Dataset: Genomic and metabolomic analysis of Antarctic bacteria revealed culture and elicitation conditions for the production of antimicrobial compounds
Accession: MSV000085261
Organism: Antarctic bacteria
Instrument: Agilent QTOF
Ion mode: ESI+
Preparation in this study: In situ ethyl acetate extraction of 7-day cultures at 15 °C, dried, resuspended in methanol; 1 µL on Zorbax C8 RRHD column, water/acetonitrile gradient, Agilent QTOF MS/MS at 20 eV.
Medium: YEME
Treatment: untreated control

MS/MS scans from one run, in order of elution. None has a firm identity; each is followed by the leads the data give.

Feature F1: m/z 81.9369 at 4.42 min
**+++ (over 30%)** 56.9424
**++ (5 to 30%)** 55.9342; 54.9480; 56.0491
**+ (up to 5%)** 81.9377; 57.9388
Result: Likely inorganic or metal-containing ion. (p = 0.80)

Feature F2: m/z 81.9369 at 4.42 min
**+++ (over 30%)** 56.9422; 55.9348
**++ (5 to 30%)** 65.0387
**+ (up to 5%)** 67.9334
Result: Likely iron adduct ion: FeCN+. (p = 0.92)

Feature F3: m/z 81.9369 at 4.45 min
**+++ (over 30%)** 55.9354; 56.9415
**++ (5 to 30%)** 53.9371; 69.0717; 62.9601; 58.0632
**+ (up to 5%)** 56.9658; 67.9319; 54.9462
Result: Likely inorganic or metal-containing ion. (p = 0.80)
